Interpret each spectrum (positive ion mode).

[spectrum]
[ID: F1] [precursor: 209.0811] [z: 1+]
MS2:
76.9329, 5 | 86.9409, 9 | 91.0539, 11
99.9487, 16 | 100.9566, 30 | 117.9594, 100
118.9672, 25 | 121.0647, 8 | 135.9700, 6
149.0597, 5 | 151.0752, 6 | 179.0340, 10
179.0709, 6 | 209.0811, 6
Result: Tentative composition C11H13O4+. Some main peaks are unassigned, so the spectrum may be mixed. Retention 12.5 min.

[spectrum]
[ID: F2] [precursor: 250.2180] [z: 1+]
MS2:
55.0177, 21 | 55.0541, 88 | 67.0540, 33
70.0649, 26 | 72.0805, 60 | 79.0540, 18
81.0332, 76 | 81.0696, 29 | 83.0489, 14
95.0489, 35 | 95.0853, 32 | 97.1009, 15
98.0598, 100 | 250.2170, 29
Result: Probably FA 12:2 amide of pyrrolidine, C16H27NO, as [M+H]+. Retention 12.6 min.
Peak assignments: 55.0177 C3H3O+ loss of C13H25N | 55.0541 C4H7+ loss of C12H21NO | 67.0540 C5H7+ loss of C11H21NO | 70.0649 C4H8N+ loss of C12H20O | 72.0805 C4H10N+ loss of C12H18O | 79.0540 C6H7+ loss of C10H21NO | 81.0332 C5H5O+ loss of C11H23N | 81.0696 C6H9+ loss of C10H19NO | 83.0489 C5H7O+ loss of C11H21N | 95.0489 C6H7O+ loss of C10H21N | 95.0853 C7H11+ loss of C9H17NO | 97.1009 C7H13+ loss of C9H15NO | 98.0598 C5H8NO+ loss of C11H20 | 250.2170 precursor

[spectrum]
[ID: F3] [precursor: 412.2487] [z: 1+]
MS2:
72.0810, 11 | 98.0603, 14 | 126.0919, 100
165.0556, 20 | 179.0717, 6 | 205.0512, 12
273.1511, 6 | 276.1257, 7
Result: Ion C25H34NO4+, likely [M+H]+ of C25H33NO4; structure open. Retention 12.9 min.
Peak assignments: 72.0810 C4H10N+ | 98.0603 C5H8NO+ | 126.0919 C7H12NO+

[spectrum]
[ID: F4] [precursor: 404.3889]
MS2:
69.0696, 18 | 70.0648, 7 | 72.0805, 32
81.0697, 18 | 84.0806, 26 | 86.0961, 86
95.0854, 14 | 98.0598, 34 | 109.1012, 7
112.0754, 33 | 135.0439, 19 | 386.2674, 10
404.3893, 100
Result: Ion C27H50NO+, likely [M+H]+ of C27H49NO; structure open. Retention 12.9 min.
Peak assignments: 69.0696 C5H9+ | 70.0648 C4H8N+ | 72.0805 C4H10N+ | 81.0697 C6H9+ | 84.0806 C5H10N+ | 86.0961 C5H12N+ | 95.0854 C7H11+ | 98.0598 C5H8NO+ | 109.1012 C8H13+ | 112.0754 C6H10NO+ | 404.3893 precursor

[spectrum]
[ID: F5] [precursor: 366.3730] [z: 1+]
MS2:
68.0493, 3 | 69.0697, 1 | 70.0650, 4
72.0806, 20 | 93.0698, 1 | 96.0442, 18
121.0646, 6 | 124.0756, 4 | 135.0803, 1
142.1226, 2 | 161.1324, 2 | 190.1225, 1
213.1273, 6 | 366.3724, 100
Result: Tentative composition C24H48NO+. Retention 12.9 min.

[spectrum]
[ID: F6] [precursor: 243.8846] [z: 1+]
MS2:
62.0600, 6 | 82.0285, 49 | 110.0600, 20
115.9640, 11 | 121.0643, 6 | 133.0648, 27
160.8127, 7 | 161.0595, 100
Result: No confident match or formula. Retention 13.0 min.

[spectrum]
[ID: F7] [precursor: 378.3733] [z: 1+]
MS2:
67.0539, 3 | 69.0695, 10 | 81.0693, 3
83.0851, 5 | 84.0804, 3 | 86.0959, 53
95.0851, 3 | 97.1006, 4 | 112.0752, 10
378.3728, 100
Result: Ion C25H48NO+, likely [M+H]+ of C25H47NO; structure open. Retention 13.3 min.
Peak assignments: 67.0539 C5H7+ | 69.0695 C5H9+ | 81.0693 C6H9+ | 83.0851 C6H11+ | 84.0804 C5H10N+ | 86.0959 C5H12N+ | 95.0851 C7H11+ | 97.1006 C7H13+ | 112.0752 C6H10NO+ | 378.3728 precursor

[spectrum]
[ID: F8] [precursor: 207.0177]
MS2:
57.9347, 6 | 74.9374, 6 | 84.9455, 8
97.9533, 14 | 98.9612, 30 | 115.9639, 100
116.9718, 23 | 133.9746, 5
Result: Likely inorganic or metal-containing ion. Retention 13.8 min.

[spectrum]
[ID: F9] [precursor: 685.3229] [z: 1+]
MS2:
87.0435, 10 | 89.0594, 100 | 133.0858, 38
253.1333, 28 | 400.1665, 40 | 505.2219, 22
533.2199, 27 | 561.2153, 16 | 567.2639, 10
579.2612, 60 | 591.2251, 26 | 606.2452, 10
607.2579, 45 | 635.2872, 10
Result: Low-mass fragments fit 133.0858 C6H13O3+, 89.0594 C4H9O2+, 87.0435 C4H7O2+. Possible markers: 133.0858 (polyethylene glycol unit), 89.0594 (polyethylene glycol unit). Retention 14.3 min.

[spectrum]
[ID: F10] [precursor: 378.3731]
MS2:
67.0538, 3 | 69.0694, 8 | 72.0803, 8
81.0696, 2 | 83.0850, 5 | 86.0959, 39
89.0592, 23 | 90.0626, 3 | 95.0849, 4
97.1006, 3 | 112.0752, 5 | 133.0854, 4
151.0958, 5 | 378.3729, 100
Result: Probably FA 20:1 amide of piperidine, C25H47NO, as [M+H]+. Retention 14.3 min.
Peak assignments: 67.0538 C5H7+ | 69.0694 C5H9+ | 72.0803 C4H10N+ | 81.0696 C6H9+ | 83.0850 C6H11+ | 86.0959 C5H12N+ | 95.0849 C7H11+ | 97.1006 C7H13+ | 112.0752 C6H10NO+ | 378.3729 precursor

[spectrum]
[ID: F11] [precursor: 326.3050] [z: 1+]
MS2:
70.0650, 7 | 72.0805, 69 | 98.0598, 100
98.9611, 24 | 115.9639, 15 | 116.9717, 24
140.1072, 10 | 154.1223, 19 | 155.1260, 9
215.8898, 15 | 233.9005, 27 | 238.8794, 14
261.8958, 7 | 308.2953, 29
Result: Candidate ion formulas, none certain: C20H40NO2+, score 0.94. The first would be C20H39NO2 as [M+H]+. Under C20H40NO2+: peaks explained: 308.2953 C20H38NO+, 154.1223 C9H16NO+, 140.1072 C8H14NO+, 98.0598 C5H8NO+, 72.0805 C4H10N+, 70.0650 C4H8N+. Retention 15.0 min.

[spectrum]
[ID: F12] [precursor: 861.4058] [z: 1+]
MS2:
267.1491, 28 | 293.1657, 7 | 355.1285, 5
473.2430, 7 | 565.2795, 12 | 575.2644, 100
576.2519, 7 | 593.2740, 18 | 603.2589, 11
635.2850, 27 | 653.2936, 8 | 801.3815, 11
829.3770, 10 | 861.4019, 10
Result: Neutral losses: CH4O to 829.3770, C2H4O2 to 801.3815. Retention 15.0 min.

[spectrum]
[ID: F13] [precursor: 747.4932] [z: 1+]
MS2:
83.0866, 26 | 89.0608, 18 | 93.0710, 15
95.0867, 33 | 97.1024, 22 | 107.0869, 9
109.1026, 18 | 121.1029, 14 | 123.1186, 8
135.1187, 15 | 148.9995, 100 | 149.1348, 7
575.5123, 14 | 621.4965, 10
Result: Ion formula C41H73NaO8P+; adduct and structure open. This ion alone may not settle the call. Retention 15.5 min.

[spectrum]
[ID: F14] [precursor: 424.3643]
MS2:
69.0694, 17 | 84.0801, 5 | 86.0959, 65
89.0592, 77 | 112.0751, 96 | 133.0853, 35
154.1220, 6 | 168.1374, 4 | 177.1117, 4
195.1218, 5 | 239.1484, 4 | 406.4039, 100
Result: Low-mass fragments fit 154.1220 C9H16NO+, 133.0853 C6H13O3+, 112.0751 C6H10NO+, 89.0592 C4H9O2+, 86.0959 C5H12N+, 84.0801 C5H10N+, 69.0694 C5H9+. Possible markers: 133.0853 (polyethylene glycol unit), 89.0592 (polyethylene glycol unit), 86.0959 (leucine or isoleucine immonium). Retention 15.6 min.

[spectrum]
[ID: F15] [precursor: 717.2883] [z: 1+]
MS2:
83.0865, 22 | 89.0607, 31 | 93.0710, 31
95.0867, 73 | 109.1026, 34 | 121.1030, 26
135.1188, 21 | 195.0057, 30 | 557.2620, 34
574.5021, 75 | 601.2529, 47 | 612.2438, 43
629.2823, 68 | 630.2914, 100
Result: Unknown. Retention 15.6 min.

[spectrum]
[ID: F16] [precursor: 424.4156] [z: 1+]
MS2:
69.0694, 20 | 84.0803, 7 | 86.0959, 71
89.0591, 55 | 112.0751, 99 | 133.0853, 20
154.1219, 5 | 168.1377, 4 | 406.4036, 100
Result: Ion C27H54NO2+, likely [M+H]+ of C27H53NO2; structure open. Retention 15.7 min.
Peak assignments: 69.0694 C5H9+ | 84.0803 C5H10N+ | 86.0959 C5H12N+ | 112.0751 C6H10NO+ | 154.1219 C9H16NO+ | 168.1377 C10H18NO+ | 406.4036 C27H52NO+ loss of H2O

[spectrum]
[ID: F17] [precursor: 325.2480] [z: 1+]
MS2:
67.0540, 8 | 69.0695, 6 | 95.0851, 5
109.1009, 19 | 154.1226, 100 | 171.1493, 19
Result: Ion C18H33N2O3+, likely [M+H]+ of C18H32N2O3; structure open. Retention 15.8 min.
Peak assignments: 67.0540 C5H7+ | 69.0695 C5H9+ | 95.0851 C7H11+ | 109.1009 C8H13+ | 154.1226 C9H16NO+ loss of C9H17NO2 | 171.1493 C9H19N2O+ loss of C9H14O2

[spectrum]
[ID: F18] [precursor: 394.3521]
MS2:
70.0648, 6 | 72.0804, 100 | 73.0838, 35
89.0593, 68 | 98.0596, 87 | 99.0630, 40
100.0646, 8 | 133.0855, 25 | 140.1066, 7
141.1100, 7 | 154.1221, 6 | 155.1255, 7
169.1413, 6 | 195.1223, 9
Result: Ion formula C21H48NO5+; adduct and structure open. Likely class: Organooxygen compounds. This scan alone may not settle the call. Retention 15.8 min.
Peak assignments: 154.1221 C9H16NO+ | 195.1223 C8H19O5+ loss of C13H29N

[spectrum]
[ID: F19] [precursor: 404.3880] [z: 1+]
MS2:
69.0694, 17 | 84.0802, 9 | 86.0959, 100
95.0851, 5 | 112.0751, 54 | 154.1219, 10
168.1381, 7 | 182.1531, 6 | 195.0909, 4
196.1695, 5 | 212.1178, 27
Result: Ion C27H50NO+, likely [M+H]+ of C27H49NO; structure open. Retention 15.9 min.
Peak assignments: 69.0694 C5H9+ | 84.0802 C5H10N+ | 86.0959 C5H12N+ | 95.0851 C7H11+ | 112.0751 C6H10NO+ | 154.1219 C9H16NO+ | 168.1381 C10H18NO+ | 182.1531 C11H20NO+ | 196.1695 C12H22NO+

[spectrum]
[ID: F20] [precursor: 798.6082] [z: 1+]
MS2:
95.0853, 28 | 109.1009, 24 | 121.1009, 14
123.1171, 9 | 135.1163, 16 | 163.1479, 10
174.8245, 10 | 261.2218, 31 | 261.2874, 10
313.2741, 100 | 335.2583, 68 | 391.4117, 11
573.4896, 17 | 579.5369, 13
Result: Low-mass fragments fit 163.1479 C12H19+, 135.1163 C10H15+, 123.1171 C9H15+, 121.1009 C9H13+, 109.1009 C8H13+, 95.0853 C7H11+. Retention 16.0 min.

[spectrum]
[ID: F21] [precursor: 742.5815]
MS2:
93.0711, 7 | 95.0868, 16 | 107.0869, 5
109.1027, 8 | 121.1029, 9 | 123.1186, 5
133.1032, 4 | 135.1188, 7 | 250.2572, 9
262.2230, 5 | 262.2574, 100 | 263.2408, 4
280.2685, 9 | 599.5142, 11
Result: Tentative composition C42H80NO9+. Some main peaks are unassigned, so the spectrum may be mixed. Retention 16.2 min.

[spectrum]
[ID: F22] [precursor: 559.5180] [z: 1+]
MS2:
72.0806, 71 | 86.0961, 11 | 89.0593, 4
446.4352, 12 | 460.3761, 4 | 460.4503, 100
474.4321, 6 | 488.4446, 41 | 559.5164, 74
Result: [M+Na]+ of C34H68N2O2; a weak lead is N-[2-(hexadecanoylamino)ethyl]hexadecanamide, CCCCCCCCCCCCCCCC(=O)NCCNC(=O)CCCCCCCCCCCCCCC or something close to it. Likely class: Fatty Acyls. This ion alone may not settle the call. Retention 16.3 min.
Peak assignments: 72.0806 C4H10N+ | 86.0961 C5H12N+ | 446.4352 C30H56NO+ loss of C4H12NNaO | 460.4503 C31H58NO+ loss of C3H10NNaO | 488.4446 C30H59NNaO2+ loss of C4H9N | 559.5164 precursor

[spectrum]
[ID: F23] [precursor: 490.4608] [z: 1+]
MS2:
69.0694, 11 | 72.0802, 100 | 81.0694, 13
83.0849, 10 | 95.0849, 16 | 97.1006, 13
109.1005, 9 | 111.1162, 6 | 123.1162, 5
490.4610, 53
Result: Candidate ion formulas, none certain: C32H60NO2+, score 0.70. Under C32H60NO2+: peaks explained: 123.1162 C9H15+, 111.1162 C8H15+, 109.1005 C8H13+, 97.1006 C7H13+, 95.0849 C7H11+, 83.0849 C6H11+, 81.0694 C6H9+, 72.0802 C4H10N+, 69.0694 C5H9+. Retention 16.3 min.

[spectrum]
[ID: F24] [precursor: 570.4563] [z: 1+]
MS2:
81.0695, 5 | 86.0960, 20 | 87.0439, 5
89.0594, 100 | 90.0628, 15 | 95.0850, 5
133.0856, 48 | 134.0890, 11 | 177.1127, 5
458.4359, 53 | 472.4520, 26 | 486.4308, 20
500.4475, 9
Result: Tentative composition C29H64NO9+. This scan alone may not settle the call. Retention 16.4 min.
Peak assignments: 81.0695 C6H9+ | 87.0439 C4H7O2+ | 89.0594 C4H9O2+ | 95.0850 C7H11+ | 133.0856 C6H13O3+ | 177.1127 C8H17O4+
Possible structures for C29H60O9 [M+NH4]+ (probability): 12% CCCCCCCCCCCC(C)OCCOCCOCCOCCOCCOCCOCCOCCO | 6% CCCCCCCCCCCCCOCCOCCOCCOCCOCCOCCOCCOCCO | 82% other

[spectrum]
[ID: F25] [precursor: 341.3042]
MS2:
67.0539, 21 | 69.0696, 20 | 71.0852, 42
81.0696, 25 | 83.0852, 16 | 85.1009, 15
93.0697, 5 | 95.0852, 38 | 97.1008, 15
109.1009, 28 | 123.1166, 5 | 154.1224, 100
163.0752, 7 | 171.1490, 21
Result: Tentative composition C21H41O3+. Retention 16.4 min.
Peak assignments: 67.0539 C5H7+ | 69.0696 C5H9+ | 71.0852 C5H11+ | 81.0696 C6H9+ | 83.0852 C6H11+ | 85.1009 C6H13+ | 93.0697 C7H9+ | 95.0852 C7H11+ | 97.1008 C7H13+ | 109.1009 C8H13+ | 123.1166 C9H15+

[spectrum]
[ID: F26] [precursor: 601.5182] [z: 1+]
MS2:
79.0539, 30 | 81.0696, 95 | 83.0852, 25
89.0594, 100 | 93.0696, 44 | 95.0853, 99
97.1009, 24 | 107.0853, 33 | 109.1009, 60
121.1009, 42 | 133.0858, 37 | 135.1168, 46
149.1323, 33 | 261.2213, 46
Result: Tentative composition C39H69O4+. Retention 16.4 min.
Peak assignments: 79.0539 C6H7+ | 81.0696 C6H9+ | 83.0852 C6H11+ | 93.0696 C7H9+ | 95.0853 C7H11+ | 97.1009 C7H13+ | 107.0853 C8H11+ | 109.1009 C8H13+ | 121.1009 C9H13+ | 135.1168 C10H15+ | 149.1323 C11H17+ | 261.2213 C18H29O+

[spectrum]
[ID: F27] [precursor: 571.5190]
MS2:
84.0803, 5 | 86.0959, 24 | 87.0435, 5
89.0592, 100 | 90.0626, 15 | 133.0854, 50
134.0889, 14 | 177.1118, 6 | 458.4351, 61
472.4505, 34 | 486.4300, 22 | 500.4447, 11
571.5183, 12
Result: Low-mass fragments fit 133.0854 C6H13O3+, 89.0592 C4H9O2+, 87.0435 C4H7O2+, 86.0959 C5H12N+. Possible markers: 133.0854 (polyethylene glycol unit), 89.0592 (polyethylene glycol unit), 86.0959 (leucine or isoleucine immonium). Retention 16.4 min.

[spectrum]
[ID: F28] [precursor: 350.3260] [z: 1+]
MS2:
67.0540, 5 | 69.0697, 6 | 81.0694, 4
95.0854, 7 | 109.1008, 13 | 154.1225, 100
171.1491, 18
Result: Low-mass fragments fit 109.1008 C8H13+, 95.0854 C7H11+, 69.0697 C5H9+, 67.0540 C5H7+. Retention 16.7 min.

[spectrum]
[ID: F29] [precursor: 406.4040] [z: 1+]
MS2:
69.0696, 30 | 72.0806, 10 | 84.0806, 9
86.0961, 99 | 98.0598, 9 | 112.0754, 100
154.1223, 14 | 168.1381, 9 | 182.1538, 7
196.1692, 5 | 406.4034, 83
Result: A weak lead: FA 22:1 amide of piperidine, C27H51NO, [M+H]+. Retention 17.0 min.
Peak assignments: 69.0696 C5H9+ | 72.0806 C4H10N+ | 84.0806 C5H10N+ | 86.0961 C5H12N+ | 98.0598 C5H8NO+ | 112.0754 C6H10NO+ | 154.1223 C9H16NO+ | 168.1381 C10H18NO+ | 182.1538 C11H20NO+ | 196.1692 C12H22NO+ | 406.4034 precursor

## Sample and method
Sample origin: Piper
Mass spectrometer: Orbitrap ID-X
Preparation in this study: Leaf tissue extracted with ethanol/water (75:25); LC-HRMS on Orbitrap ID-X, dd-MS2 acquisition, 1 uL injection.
Study design: Twenty-seven Piper species were profiled by untargeted LC-HRMS to survey their chemistry, especially alkaloids. Leaf extracts were analysed in data-dependent acquisition mode. Each run is a different species.
Sample: material: leaf; method: LC-HRMS Orbitrap ID-X, dd-MS2, 1 uL injection; extract: ethanol/water 75:25
Data set: Piper Plants LC-HRMS Screening
Tags: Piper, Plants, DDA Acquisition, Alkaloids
